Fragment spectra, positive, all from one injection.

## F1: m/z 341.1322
large (>50%): 323.121 [C19H19N2OS+ (H2O lost)]
medium (10-50%): 163.033 [C8H7N2S+ (C11H14O2 lost)],164.040 [C8H8N2S+•],165.048 [C8H9N2S+ (C11H12O2 lost)]
small (<10%): 197.078,341.128 [C19H21N2O2S+ (precursor)]
Assignment: Tentative composition C19H21N2O2S+. tR 519 s.

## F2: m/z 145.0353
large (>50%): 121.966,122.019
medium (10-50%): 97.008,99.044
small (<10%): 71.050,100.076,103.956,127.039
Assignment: No annotation. tR 521 s.

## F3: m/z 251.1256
large (>50%): 193.083 [C9H14NaO3+ (C3H6O lost)],251.126 [C12H20NaO4+ (precursor)]
medium (10-50%): 131.008
small (<10%): 122.850,180.175,193.963,197.070,212.971,223.013
Assignment: Tentative composition C12H20NaO4+. tR 533 s.

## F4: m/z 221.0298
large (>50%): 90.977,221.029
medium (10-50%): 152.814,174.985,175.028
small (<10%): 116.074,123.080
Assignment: Reads as inorganic or metal-containing ion. tR 533 s.

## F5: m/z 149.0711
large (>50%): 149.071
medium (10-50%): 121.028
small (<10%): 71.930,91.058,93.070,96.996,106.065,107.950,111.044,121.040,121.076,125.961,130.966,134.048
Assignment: Tentative composition C8H9N2O+. The call may need more than this one scan. tR 536 s.

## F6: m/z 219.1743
large (>50%): 219.174 [C15H23O+ (precursor)]
medium (10-50%): 203.143 [C14H19O+ (CH4 lost)]
small (<10%): 119.086 [C9H11+ (C6H12O lost)],121.102 [C9H13+ (C6H10O lost)],155.821,172.953,204.089
Assignment: Likely formula C15H22O ([M+H]+, ion C15H23O+). tR 539 s.
Chance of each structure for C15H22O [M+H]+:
3,5-Di-tert-butylbenzaldehyde, CC(C)(C)c1cc(C=O)cc(C(C)(C)C)c1, p=0.31
not listed, p=0.69

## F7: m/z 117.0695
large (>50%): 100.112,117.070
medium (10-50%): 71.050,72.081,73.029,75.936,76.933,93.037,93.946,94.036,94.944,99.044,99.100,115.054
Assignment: Composition C9H9+; not identified further. May be an in-source fragment. Some main peaks are unassigned, so the spectrum may be mixed. tR 541 s.

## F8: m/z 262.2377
large (>50%): 214.216 [C13H28NO+ (CH4O2 lost)],262.238 [C14H32NO3+ (precursor)]
medium (10-50%): 88.076 [C4H10NO+ (C10H22O2 lost)],221.030,245.067
small (<10%): 74.060 [C3H8NO+ (C11H24O2 lost)],90.977,122.081 [C4H12NO3+ (C10H20 lost)],198.067
Assignment: [M+H]+ of C14H31NO3; a weak lead is N,N-bis(2-hydroxyethyl)decan-1-amine oxide, CCCCCCCCCC[N+]([O-])(CCO)CCO or something close to it. tR 542 s.
Chance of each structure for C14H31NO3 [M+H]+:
N,N-bis(2-hydroxyethyl)decan-1-amine oxide, CCCCCCCCCC[N+]([O-])(CCO)CCO, p=0.60
not listed, p=0.40

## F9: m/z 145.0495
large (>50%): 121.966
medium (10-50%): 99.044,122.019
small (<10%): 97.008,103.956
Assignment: Tentative composition C6H9O4+. The call may need more than this one scan. Some main peaks are unassigned, so the spectrum may be mixed. tR 547 s.

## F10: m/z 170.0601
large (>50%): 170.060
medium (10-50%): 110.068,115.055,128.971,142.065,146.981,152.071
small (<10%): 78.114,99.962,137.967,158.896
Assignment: Composition C11H8NO+; not identified further. tR 552 s.

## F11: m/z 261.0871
large (>50%): 170.060 [C11H8NO+ (C2H5NO3 lost)],188.071 [C11H10NO2+ (C2H3NO2 lost)]
medium (10-50%): 142.065 [C10H8N+ (C3H5NO4 lost)],145.076 [C9H9N2+ (C4H4O4 lost)]
small (<10%): 74.024 [C2H4NO2+ (C11H9NO2 lost)],118.065 [C8H8N+ (C5H5NO4 lost)]
Assignment: Likely O=C(O)C1Cc2c([nH]c3ccccc23)C(C(=O)O)N1 (C13H12N2O4, [M+H]+). tR 553 s.
Chance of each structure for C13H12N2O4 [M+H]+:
O=C(O)C1Cc2c([nH]c3ccccc23)C(C(=O)O)N1, p=0.73
not listed, p=0.27

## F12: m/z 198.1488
large (>50%): 115.964,198.149 [C11H20NO2+ (precursor)]
medium (10-50%): 74.938,79.054 [C6H7+ (C5H13NO2 lost)],91.054 [C7H7+ (C4H13NO2 lost)],92.948,93.070 [C7H9+ (C4H11NO2 lost)],95.085 [C7H11+ (C4H9NO2 lost)],97.065 [C6H9O+ (C5H11NO lost)],107.086 [C8H11+ (C3H9NO2 lost)],133.975,135.117 [C10H15+ (CH5NO2 lost)],152.143 [C10H18N+ (CH2O2 lost)],153.128 [C10H17O+ (CH3NO lost)]
Assignment: Tentative composition C11H20NO2+. The call may need more than this one scan. tR 556 s.

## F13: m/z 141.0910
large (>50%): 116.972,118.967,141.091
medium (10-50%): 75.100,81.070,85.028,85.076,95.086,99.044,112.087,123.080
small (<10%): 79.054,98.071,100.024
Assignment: Likely formula C8H12O2 ([M+H]+, ion C8H13O2+). tR 557 s.

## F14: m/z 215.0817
large (>50%): 169.076 [C11H9N2+ (CH2O2 lost)],215.082 [C12H11N2O2+ (precursor)]
medium (10-50%): 84.960,176.939
small (<10%): 102.970,158.927,194.948
Assignment: Tentative composition C12H11N2O2+. tR 558 s.
Chance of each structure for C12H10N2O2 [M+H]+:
4,9-dihydro-3H-pyrido[3,4-b]indole-3-carboxylic acid, O=C(O)C1Cc2c([nH]c3ccccc23)C=N1, p=0.18
not listed, p=0.82

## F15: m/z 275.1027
large (>50%): 70.065 [C4H8N+],88.076 [C4H10NO+ (C10H5NO3 lost)],106.086
medium (10-50%): 71.086,89.079,102.091,159.092 [C10H11N2+ (C4H4O4 lost)],184.076 [C12H10NO+ (C2H5NO3 lost)],202.086 [C12H12NO2+ (C2H3NO2 lost)],256.264,257.267
small (<10%): 71.069,107.090,156.081 [C11H10N+ (C3H5NO4 lost)]
Assignment: Tentative composition C14H15N2O4+. tR 559 s.

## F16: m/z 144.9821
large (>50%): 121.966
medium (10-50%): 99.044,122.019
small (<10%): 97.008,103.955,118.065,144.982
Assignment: Reads as inorganic or metal-containing ion. tR 560 s.

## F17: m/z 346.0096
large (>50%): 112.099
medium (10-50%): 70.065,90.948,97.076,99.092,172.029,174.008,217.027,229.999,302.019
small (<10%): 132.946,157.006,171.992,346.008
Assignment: Losses from the precursor: CO2 to 302.019. tR 560 s.

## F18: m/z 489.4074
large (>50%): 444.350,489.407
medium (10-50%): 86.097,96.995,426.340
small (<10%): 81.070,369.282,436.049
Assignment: Losses from the precursor: C2H7N to 444.350. Formula candidates: C27H57N2O3S+, score 0.08. tR 564 s.

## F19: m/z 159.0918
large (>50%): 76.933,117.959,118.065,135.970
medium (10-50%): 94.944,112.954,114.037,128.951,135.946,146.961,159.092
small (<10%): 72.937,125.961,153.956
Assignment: Tentative composition C10H11N2+. Some main peaks are unassigned, so the spectrum may be mixed. tR 564 s.

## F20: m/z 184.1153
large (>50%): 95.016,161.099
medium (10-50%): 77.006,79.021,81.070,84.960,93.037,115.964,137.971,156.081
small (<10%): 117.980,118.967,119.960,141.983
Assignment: No annotation. tR 567 s.

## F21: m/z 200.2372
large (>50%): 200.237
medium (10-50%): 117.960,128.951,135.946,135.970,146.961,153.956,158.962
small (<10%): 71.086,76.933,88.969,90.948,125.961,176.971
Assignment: Tentative composition C13H30N+. The call may need more than this one scan. Some main peaks are unassigned, so the spectrum may be mixed. tR 570 s.

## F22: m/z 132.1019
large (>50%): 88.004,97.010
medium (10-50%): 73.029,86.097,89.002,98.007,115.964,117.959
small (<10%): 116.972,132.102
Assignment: Likely formula C6H13NO2 ([M+H]+, ion C6H14NO2+). Some main peaks are unassigned, so the spectrum may be mixed. tR 571 s.

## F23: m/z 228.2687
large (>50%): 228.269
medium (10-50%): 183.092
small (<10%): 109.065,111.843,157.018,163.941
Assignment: Tentative composition C15H34N+. tR 577 s.

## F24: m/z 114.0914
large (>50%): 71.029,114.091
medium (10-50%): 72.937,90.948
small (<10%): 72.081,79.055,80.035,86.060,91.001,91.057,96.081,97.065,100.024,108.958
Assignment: Tentative composition C6H12NO+. Some main peaks are unassigned, so the spectrum may be mixed. tR 580 s.

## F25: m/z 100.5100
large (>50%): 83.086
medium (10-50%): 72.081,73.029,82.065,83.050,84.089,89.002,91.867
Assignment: No confident match or formula. tR 581 s.

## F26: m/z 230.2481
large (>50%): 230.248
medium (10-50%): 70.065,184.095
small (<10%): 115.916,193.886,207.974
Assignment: Tentative composition C14H32NO+. tR 582 s.

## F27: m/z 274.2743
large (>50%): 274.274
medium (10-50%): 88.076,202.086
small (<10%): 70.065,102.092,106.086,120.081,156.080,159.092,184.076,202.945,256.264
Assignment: Losses from the precursor: H2O to 256.264. tR 582 s.

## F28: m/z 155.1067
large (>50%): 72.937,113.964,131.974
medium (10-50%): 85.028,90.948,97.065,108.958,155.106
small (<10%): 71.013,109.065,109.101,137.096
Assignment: Likely formula C9H14O2 ([M+H]+, ion C9H15O2+). Some main peaks are unassigned, so the spectrum may be mixed. tR 588 s.

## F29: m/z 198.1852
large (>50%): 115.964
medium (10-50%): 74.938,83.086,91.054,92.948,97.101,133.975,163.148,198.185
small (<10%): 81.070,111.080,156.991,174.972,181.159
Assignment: Tentative composition C12H24NO+. Some main peaks are unassigned, so the spectrum may be mixed. tR 598 s.

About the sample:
Acquired on: Q Exactive
Run type: blank
Method: Q Exactive, Scherzo column
Title: Fungal symbiont annotation validation
